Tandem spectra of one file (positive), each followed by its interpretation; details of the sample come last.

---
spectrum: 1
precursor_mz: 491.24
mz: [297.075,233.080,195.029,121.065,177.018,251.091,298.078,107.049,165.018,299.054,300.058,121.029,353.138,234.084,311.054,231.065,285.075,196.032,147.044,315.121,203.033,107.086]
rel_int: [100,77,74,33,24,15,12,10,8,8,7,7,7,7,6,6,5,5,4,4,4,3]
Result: Fragments with one fitting formula: 121.065 C8H9O+, 107.049 C7H7O+. No formula scored well. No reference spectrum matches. It comes off at 358 s.

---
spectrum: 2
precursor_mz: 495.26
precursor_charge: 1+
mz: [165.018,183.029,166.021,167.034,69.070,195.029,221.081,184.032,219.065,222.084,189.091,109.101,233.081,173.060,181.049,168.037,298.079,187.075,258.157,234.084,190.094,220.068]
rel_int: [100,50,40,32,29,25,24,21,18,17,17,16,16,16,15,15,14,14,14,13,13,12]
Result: Fragments with one fitting formula: 109.101 C8H13+, 69.070 C5H9+. No formula scored well. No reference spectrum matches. It comes off at 359 s.

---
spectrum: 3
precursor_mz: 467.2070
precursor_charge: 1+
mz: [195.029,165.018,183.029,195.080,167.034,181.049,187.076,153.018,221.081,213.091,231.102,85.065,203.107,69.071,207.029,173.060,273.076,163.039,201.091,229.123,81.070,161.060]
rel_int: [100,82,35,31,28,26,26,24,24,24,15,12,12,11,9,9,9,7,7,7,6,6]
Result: Likely calcium adduct ion: CaC18H38N3O6Cl+. It comes off at 360 s.

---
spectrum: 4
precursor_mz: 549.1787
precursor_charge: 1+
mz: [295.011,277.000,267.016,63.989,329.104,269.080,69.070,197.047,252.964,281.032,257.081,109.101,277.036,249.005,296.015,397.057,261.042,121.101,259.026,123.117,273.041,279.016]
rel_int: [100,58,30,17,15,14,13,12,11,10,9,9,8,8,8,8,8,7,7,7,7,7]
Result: Fragments with one fitting formula: 123.117 C9H15+, 109.101 C8H13+, 69.070 C5H9+. No formula scored well. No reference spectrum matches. It comes off at 360 s.

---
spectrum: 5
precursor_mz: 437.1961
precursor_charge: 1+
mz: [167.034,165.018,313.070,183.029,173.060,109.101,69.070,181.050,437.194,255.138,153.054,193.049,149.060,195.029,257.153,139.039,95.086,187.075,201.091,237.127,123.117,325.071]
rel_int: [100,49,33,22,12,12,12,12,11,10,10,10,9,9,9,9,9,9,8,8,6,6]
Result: Fragments with one fitting formula: 165.018 C8H5O4+, 153.054 C8H9O3+, 139.039 C7H7O3+, 123.117 C9H15+, 109.101 C8H13+, 95.086 C7H11+, 69.070 C5H9+. No formula scored well. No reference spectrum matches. It comes off at 360 s.

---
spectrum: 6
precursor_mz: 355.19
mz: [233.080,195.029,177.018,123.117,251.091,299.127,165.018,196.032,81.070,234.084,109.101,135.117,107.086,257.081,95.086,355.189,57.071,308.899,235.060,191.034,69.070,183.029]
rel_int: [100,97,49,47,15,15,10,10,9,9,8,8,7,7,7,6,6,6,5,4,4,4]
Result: Fragments with one fitting formula: 135.117 C10H15+, 123.117 C9H15+, 109.101 C8H13+, 107.086 C8H11+, 95.086 C7H11+, 81.070 C6H9+. No formula scored well. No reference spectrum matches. It comes off at 361 s.

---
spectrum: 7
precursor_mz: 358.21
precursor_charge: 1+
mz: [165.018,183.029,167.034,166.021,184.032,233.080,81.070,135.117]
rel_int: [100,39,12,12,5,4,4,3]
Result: Best ion formula, uncertain: C22H29O4+. The selected precursor is its M+1 isotope peak. It comes off at 361 s.

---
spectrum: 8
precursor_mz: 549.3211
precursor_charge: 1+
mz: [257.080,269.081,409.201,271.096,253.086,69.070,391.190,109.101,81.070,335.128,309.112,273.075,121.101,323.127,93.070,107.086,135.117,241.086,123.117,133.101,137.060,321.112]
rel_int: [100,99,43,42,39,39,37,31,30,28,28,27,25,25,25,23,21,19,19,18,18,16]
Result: Fragments with one fitting formula: 135.117 C10H15+, 133.101 C10H13+, 123.117 C9H15+, 109.101 C8H13+, 107.086 C8H11+, 93.070 C7H9+, 81.070 C6H9+, 69.070 C5H9+. No formula scored well. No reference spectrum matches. It comes off at 364 s.

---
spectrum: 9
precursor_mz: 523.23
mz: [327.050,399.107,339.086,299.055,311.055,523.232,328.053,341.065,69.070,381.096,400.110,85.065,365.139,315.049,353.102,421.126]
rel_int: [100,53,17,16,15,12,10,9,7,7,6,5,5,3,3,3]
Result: Fragments with one fitting formula: 85.065 C5H9O+, 69.070 C5H9+. No formula scored well. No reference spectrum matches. It comes off at 365 s.

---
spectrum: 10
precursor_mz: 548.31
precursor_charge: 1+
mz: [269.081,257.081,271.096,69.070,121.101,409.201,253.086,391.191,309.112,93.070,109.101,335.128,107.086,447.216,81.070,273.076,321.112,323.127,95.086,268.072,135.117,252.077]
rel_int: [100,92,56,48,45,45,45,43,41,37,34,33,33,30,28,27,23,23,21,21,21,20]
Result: Fragments with one fitting formula: 135.117 C10H15+, 109.101 C8H13+, 107.086 C8H11+, 95.086 C7H11+, 93.070 C7H9+, 81.070 C6H9+, 69.070 C5H9+. No formula scored well. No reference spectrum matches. It comes off at 365 s.

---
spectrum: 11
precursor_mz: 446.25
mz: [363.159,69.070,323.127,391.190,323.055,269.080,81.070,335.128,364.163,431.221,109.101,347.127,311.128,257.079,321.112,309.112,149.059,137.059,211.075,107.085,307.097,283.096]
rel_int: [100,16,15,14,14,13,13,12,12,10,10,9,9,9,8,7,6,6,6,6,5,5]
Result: Fragments with one fitting formula: 109.101 C8H13+, 107.085 C8H11+, 81.070 C6H9+, 69.070 C5H9+. No formula scored well. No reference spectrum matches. It comes off at 366 s.

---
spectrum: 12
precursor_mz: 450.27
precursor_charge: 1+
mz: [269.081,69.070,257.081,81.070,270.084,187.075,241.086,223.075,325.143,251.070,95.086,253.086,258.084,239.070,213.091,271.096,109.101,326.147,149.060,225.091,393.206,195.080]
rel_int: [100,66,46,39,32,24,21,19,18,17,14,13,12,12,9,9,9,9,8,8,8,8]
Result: Ion C29H37O4+, likely [M+H]+ of C29H36O4; structure open. The selected precursor is its M+1 isotope peak. It comes off at 366 s.

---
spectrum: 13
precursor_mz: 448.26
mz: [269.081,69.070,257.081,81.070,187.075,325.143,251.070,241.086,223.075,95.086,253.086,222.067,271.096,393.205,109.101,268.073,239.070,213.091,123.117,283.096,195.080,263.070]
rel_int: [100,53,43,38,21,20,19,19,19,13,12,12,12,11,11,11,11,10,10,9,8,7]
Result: Fragments with one fitting formula: 123.117 C9H15+, 109.101 C8H13+, 95.086 C7H11+, 81.070 C6H9+, 69.070 C5H9+. No formula scored well. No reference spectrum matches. It comes off at 367 s.

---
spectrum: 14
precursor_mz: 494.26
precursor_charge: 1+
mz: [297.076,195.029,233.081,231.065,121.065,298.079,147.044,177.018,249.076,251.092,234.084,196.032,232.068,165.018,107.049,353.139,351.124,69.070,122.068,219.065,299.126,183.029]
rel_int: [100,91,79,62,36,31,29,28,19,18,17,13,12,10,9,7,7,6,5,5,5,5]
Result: Ion C30H37O6+, likely [M+H]+ of C30H36O6; structure open. The selected precursor is its M+1 isotope peak. It comes off at 368 s.

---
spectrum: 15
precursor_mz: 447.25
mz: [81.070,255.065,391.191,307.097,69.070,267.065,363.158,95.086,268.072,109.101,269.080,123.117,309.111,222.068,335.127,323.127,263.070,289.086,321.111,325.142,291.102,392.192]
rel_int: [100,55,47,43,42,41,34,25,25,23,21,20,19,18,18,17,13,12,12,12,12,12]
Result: Fragments with one fitting formula: 123.117 C9H15+, 109.101 C8H13+, 95.086 C7H11+, 81.070 C6H9+, 69.070 C5H9+. No formula scored well. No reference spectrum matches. It comes off at 368 s.

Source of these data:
Species: Euphorbiaceae
MS platform: Q-Exactive Plus
Preparation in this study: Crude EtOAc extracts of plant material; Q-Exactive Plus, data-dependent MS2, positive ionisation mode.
Extract: ethyl acetate
Method: Q-Exactive Plus, ddMS2, positive mode
Setting: New Caledonia
Material: plant crude extract
Title: New Caledonian Euphorbiaceae part1
Keywords: euphorbiaceae, new-caledonia
